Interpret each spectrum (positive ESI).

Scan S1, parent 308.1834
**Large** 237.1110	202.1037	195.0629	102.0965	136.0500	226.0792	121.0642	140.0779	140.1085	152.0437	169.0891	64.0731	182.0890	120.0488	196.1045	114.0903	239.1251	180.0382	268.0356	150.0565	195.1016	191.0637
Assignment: [M+H]+ of C17H25NO4; best candidate, uncertain: Buflomedil, COc1cc(OC)c(C(=O)CCCN2CCCC2)c(OC)c1. Much of the strong signal is not assigned to this ion. Observed at 3.1 min.

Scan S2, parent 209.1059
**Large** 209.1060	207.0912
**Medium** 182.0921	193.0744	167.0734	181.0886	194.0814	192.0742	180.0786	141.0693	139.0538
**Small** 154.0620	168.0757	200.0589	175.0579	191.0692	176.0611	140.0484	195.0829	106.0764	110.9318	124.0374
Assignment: Likely formula C14H12N2 ([M+H]+, ion C14H13N2+). Observed at 3.0 min.

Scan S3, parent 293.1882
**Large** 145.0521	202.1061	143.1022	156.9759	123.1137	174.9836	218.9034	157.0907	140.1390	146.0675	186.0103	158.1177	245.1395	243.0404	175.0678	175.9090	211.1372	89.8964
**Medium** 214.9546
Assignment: Best ion formula, uncertain: C16H25N2O3+. A better scan would help confirm this. Much of the strong signal is not assigned to this ion. Observed at 2.9 min.

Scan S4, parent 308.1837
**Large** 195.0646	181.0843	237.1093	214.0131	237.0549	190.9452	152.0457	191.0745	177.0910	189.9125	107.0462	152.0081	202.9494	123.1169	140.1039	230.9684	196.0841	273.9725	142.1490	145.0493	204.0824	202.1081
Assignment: [M+H]+ of C17H25NO4; best candidate, uncertain: Buflomedil, COc1cc(OC)c(C(=O)CCCN2CCCC2)c(OC)c1. Much of the strong signal is not assigned to this ion. Observed at 3.1 min.

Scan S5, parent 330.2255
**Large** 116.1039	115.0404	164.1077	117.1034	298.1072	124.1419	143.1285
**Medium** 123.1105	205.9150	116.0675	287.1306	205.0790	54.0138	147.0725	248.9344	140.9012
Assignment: Best ion formula, uncertain: C17H32NO5+. A better scan would help confirm this. Much of the strong signal is not assigned to this ion. Observed at 3.1 min.

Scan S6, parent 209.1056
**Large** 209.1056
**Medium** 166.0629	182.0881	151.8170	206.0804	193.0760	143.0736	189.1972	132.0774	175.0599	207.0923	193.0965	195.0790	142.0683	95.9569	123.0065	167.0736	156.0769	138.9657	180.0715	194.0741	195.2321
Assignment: [M+H]+ of C14H12N2; best candidate, uncertain: Neocuproine, Cc1ccc2ccc3ccc(C)nc3c2n1. Observed at 2.9 min.

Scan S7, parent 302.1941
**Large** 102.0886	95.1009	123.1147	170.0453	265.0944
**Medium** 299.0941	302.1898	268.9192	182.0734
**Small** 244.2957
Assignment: Best ion formula, uncertain: C15H28NO5+. A better scan would help confirm this. Much of the strong signal is not assigned to this ion. Observed at 2.8 min.

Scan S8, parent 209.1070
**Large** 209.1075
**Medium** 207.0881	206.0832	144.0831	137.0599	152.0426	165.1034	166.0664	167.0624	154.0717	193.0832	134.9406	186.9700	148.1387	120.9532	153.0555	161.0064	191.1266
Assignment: Best ion formula, uncertain: C14H13N2+. Much of the strong signal is not assigned to this ion. Observed at 2.8 min.

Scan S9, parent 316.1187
**Large** 154.0175	260.0567 [C13H11ClN3O+]	120.0924	141.0230	146.0965 [C10H12N+]	217.0258	230.0439
**Medium** 167.0376 [C8H8ClN2+]	274.0584	156.0100	257.9650	262.0498	107.0524	113.8863	131.8946	121.0607	205.0647	225.0897	234.0552	261.0656	108.9222	286.0692
Assignment: [M+H]+ of C17H18ClN3O; best candidate, uncertain: Bumetrizole, Cc1cc(-n2nc3ccc(Cl)cc3n2)c(O)c(C(C)(C)C)c1. Likely class: Azoles. Observed at 2.4 min.
Possible structures for C17H18ClN3O [M+H]+ (probability): 0.61 Bumetrizole, Cc1cc(-n2nc3ccc(Cl)cc3n2)c(O)c(C(C)(C)C)c1; 0.39 none of these

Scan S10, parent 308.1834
**Large** 195.0608	116.1050 [C6H14NO+]	237.1116 [C13H17O4+]	123.1157 [C9H15+]	181.0842 [C10H13O3+]	102.0871	99.0423 [C5H7O2+]	159.0655 [C7H11O4+]
**Medium** 202.1069 [C9H16NO4+]	196.0645	151.0718	216.1259	121.0644 [C8H9O+]	140.1017	203.1103	128.1045	166.1488	101.0234 [C4H5O3+]	145.0472 [C6H9O4+]	162.0717	216.8675	166.0616
Assignment: Best ion formula, uncertain: C17H26NO4+. Observed at 3.2 min.

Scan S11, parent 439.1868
**Large** 231.0860 [C14H12N2Na+]
**Medium** 184.9666	202.1109	216.1231	226.9597	232.0912	94.0248	191.2176	168.1765	252.9511	231.0047	359.2479	421.2168	243.0063	335.8847	123.1213	362.8635	102.0884	324.2270	325.0949	437.2366	240.8330
Assignment: [2M+Na]+ of C14H12N2, probably Neocuproine, Cc1ccc2ccc3ccc(C)nc3c2n1. This ion alone may not settle the call. Observed at 3.2 min.

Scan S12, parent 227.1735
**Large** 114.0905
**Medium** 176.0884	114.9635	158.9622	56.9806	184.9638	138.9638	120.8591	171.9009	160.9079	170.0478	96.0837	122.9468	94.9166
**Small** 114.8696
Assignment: Ion formula C12H23N2O2+; adduct and structure open. A better scan would help confirm this. Much of the strong signal is not assigned to this ion. Observed at 2.6 min.

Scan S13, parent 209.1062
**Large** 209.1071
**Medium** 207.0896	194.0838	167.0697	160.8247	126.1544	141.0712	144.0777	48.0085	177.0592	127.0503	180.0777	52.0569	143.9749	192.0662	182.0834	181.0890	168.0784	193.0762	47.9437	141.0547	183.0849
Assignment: Ion formula C14H13N2+; adduct and structure open. Observed at 2.9 min.

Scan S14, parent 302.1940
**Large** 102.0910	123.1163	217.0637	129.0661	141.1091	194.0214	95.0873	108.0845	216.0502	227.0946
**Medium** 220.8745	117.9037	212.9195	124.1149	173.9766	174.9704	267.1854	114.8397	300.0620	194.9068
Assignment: Best ion formula, uncertain: C15H28NO5+. A better scan would help confirm this. Much of the strong signal is not assigned to this ion. Observed at 2.7 min.

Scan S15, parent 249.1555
**Large** 136.0718 [C6H11NNaO+]
**Medium** 134.9476	136.0157	59.0316	154.0841	234.9541	153.9482	212.9893	216.0181
**Small** 110.9884	126.0136
Assignment: Best ion formula, uncertain: C12H22N2NaO2+. A better scan would help confirm this. Observed at 2.7 min.

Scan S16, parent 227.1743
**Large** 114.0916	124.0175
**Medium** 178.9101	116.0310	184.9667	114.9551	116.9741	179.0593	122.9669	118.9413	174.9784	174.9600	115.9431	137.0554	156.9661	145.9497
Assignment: Ion formula C12H23N2O2+; adduct and structure open. A better scan would help confirm this. Much of the strong signal is not assigned to this ion. Observed at 2.6 min.

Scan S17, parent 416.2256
**Large** 216.1212 [C10H18NO4+]	159.0640 [C7H11O4+]	202.1050 [C9H16NO4+]
**Medium** 209.1078	115.0381 [C5H7O3+]	102.0909 [C5H12NO+]	123.1158 [C9H15+]	210.1050	145.0499 [C6H9O4+]	217.1267	242.1384 [C12H20NO4+]	228.0466	99.0444 [C5H7O2+]	214.0325 [C8H8NO6+]	128.1041	235.8338	218.1208	313.2014 [C17H29O5+]	141.0903 [C8H13O2+]	162.0742 [C6H12NO4+]	186.9780	152.1336
Assignment: Likely formula C20H33NO8 ([M+H]+, ion C20H34NO8+). A better scan would help confirm this. Observed at 3.2 min.
Possible structures for C20H33NO8 [M+H]+ (probability): 0.14 COC(=O)CCC(=O)OCCN1C(C)(C)CC(OC(=O)CCC(=O)O)CC1(C)C (in silico); 0.86 none of these

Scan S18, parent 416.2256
**Large** 209.1062	159.0648 [C7H11O4+]
**Medium** 216.1131	108.9512	273.0704	110.0655	239.0970	228.0614	163.1527	302.1205 [C13H20NO7+]	138.1082	160.0784	82.0511	137.0436 [C4H9O5+]	203.1081 [C13H15O2+]	278.8900	123.1164 [C9H15+]	127.9965 [C4H2NO4+]	202.1027	302.0928	210.1068	99.0444 [C5H7O2+]
Assignment: Likely formula C20H33NO8 ([M+H]+, ion C20H34NO8+). A better scan would help confirm this. Observed at 3.1 min.
Possible structures for C20H33NO8 [M+H]+ (probability): 0.14 COC(=O)CCC(=O)OCCN1C(C)(C)CC(OC(=O)CCC(=O)O)CC1(C)C (in silico); 0.86 none of these

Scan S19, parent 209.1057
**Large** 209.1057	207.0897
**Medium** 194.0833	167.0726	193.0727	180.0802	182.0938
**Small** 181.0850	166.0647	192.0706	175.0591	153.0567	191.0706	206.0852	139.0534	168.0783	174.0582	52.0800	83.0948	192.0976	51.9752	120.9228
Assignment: C14H12N2, seen as [M+H]+; assigned to Neocuproine, Cc1ccc2ccc3ccc(C)nc3c2n1. Observed at 3.1 min.

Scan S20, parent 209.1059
**Large** 209.1057 [C14H13N2+ (precursor)]	207.0902
**Medium** 193.0748 [C13H9N2+]	194.0810	167.0714	168.0785 [C12H10N+]	180.0792 [C13H10N+]
**Small** 182.0862	181.0858	143.0708	206.0826	166.0621	192.0683	175.0606	183.0872	191.0716	139.0550 [C11H7+]	169.0748	140.0502 [C10H6N+]	152.0520	153.0567	195.0853
Assignment: C14H12N2, seen as [M+H]+; assigned to Neocuproine, Cc1ccc2ccc3ccc(C)nc3c2n1. Observed at 3.1 min.
Possible structures for C14H12N2 [M+H]+ (probability): 0.96 Neocuproine, Cc1ccc2ccc3ccc(C)nc3c2n1; 0.04 none of these

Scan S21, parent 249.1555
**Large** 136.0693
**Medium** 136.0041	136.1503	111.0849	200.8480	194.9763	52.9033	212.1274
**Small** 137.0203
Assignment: Best ion formula, uncertain: C12H22N2NaO2+. A better scan would help confirm this. Much of the strong signal is not assigned to this ion. Observed at 2.6 min.

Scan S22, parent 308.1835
**Large** 195.0653 [C10H11O4+]	237.1126 [C13H17O4+]	145.0461	204.0789	255.9164	206.9757	166.0511 [C8H8NO3+]	181.0802	195.1041	152.0482 [C11H6N+]	197.0719
**Medium** 155.9103	218.2294	265.0100	155.0491 [C11H7O+]	137.0273	140.9530	165.0907 [C10H13O2+]	181.0488 [C9H9O4+]	202.1065 [C9H16NO4+]	163.0510	177.0538 [C10H9O3+]
Assignment: [M+H]+ of C17H25NO4; best candidate, uncertain: Buflomedil, COc1cc(OC)c(C(=O)CCCN2CCCC2)c(OC)c1. Observed at 3.1 min.
Possible structures for C17H25NO4 [M+H]+ (probability): 0.58 Buflomedil, COc1cc(OC)c(C(=O)CCCN2CCCC2)c(OC)c1; 0.04 trocimine, COc1cc(C(=O)N2CCCCCCC2)cc(OC)c1OC; 0.38 none of these

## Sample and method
MS platform: maXis
This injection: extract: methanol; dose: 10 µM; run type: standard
Data set: NIH Pharmacologically Active Library
Accession: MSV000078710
